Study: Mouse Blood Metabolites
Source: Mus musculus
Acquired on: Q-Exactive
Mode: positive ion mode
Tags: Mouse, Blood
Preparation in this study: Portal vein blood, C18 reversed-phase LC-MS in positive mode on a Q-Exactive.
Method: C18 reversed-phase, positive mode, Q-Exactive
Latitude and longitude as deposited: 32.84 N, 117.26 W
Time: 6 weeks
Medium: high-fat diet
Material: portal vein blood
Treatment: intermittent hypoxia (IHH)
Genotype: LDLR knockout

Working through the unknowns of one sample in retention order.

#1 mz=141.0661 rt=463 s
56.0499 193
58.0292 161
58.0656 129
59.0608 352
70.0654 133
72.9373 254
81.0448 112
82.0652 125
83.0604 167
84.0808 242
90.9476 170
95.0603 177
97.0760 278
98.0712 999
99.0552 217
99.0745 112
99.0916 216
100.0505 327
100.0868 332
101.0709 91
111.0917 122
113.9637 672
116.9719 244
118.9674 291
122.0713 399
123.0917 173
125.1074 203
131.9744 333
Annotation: C6H9N2O2+; most likely C6H8N2O2 as [M+H]+. No structure assigned. Some main peaks are unassigned, so the spectrum may be mixed.

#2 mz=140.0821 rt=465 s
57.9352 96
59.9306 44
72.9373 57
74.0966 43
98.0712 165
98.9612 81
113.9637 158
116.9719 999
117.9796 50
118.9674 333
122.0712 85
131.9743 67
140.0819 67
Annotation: C6H10N3O+; most likely C6H9N3O as [M+H]+. No structure assigned. Some main peaks are unassigned, so the spectrum may be mixed.

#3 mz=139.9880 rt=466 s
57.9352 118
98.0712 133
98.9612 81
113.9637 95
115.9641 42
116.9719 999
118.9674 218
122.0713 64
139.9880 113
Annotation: Likely inorganic or metal-containing ion. (p = 0.80)

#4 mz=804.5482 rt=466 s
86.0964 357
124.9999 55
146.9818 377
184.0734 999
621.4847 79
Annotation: Best ion formula, uncertain: C44H80NNaO8P+. Likely class: Glycerophospholipids. (p = 0.88).
Annotated peaks: 86.0964 C5H12N+; 146.9818 C2H5NaO4P+

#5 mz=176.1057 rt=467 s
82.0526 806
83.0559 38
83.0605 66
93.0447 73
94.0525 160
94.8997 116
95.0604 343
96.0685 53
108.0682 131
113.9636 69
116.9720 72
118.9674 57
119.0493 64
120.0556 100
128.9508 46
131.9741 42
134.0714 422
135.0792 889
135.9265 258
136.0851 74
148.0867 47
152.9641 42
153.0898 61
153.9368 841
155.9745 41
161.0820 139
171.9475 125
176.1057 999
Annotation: Best ion formula, uncertain: C11H14NO+. This spectrum alone may not be enough to confirm it.

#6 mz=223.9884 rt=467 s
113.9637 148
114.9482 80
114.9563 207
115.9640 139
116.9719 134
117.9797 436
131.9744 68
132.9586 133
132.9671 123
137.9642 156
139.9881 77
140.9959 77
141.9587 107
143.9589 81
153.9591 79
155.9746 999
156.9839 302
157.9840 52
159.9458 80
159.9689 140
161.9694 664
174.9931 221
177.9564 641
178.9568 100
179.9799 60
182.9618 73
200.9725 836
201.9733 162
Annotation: Likely inorganic or metal-containing ion. (p = 0.80)

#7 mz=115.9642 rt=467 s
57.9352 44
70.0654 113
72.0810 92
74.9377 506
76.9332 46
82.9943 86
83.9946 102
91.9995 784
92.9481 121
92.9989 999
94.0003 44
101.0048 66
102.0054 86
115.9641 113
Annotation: Not annotated.

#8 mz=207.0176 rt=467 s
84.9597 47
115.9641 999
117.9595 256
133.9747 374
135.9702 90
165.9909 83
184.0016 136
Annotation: Likely inorganic or metal-containing ion. (p = 0.80)

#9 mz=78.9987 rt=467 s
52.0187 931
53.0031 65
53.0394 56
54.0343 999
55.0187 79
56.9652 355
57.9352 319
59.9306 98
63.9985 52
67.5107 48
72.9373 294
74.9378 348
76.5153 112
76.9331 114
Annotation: Likely inorganic or metal-containing ion. A better scan would help confirm this. (p = 0.78)

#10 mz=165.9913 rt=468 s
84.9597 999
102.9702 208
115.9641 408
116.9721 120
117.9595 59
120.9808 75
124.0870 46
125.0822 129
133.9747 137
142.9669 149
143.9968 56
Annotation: Likely inorganic or metal-containing ion. (p = 0.80)

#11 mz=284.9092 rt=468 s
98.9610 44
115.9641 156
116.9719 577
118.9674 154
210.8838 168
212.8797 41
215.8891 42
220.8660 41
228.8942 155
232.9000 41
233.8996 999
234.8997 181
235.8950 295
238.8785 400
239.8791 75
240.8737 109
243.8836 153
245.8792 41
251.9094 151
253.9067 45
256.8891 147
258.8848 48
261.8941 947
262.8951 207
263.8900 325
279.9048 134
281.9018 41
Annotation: Likely inorganic or metal-containing ion. (p = 0.80)

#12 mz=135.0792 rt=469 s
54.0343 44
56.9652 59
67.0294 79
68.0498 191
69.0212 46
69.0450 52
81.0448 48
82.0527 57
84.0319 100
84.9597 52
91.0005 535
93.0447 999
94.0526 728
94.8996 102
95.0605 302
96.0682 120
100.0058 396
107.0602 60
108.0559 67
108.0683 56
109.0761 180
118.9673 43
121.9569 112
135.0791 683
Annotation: By mass alone: 107.0602 C6H7N2+, 95.0605 C5H7N2+, 93.0447 C5H5N2+, 69.0450 C3H5N2+, 68.0498 C4H6N+, 67.0294 C3H3N2+.

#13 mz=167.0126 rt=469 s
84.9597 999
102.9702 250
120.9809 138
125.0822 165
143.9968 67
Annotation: Likely inorganic or metal-containing ion. (p = 0.80)

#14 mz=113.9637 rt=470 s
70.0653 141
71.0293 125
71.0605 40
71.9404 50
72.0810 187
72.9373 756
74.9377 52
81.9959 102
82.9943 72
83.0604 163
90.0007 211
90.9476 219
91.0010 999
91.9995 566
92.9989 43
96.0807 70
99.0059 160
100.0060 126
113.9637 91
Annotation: Reads as iron adduct ion (FeC2H4NO+). A better scan would help confirm this. (p = 0.95)

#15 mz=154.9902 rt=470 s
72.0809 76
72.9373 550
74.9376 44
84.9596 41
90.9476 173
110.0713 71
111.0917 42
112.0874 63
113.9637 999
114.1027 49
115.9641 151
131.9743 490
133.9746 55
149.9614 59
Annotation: Likely inorganic or metal-containing ion. (p = 0.80)

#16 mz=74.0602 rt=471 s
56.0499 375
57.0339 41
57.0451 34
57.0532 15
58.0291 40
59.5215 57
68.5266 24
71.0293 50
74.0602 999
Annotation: C3H8NO+; most likely C3H7NO as [M+H]+. No structure assigned. (p = 0.95).
Annotated peaks: 56.0499 C3H6N+; 57.0339 C3H5O+; 58.0291 C2H4NO+; 74.0602 precursor
Structure candidates for C3H7NO [M+H]+, most likely first: Aminoacetone, CC(=O)CN, p=42%; Acetone oxime, CC(C)=NO, p=6%; N-Methylacetamide, CNC(C)=O, p=3%; 3-Aminopropanal, NCCC=O, p=3%; something else, p=46%

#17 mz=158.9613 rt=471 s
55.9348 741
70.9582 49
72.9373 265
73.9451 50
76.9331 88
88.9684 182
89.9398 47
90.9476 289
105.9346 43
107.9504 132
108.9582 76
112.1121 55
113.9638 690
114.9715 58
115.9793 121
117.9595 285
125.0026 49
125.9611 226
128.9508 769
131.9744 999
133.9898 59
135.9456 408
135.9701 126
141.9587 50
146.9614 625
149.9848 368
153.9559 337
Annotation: Likely inorganic or metal-containing ion. (p = 0.80)

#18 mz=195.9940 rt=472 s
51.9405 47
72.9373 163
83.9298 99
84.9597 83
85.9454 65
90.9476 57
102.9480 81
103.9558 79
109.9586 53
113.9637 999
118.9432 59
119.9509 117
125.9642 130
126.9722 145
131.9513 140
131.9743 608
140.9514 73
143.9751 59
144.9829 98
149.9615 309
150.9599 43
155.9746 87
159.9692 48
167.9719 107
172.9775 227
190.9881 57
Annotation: Likely inorganic or metal-containing ion. (p = 0.80)

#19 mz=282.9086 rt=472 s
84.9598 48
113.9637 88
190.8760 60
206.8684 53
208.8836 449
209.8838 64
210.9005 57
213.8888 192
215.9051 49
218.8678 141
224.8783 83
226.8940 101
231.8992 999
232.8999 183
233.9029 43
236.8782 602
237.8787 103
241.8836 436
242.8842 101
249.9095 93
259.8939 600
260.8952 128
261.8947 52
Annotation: Likely inorganic or metal-containing ion. (p = 0.80)
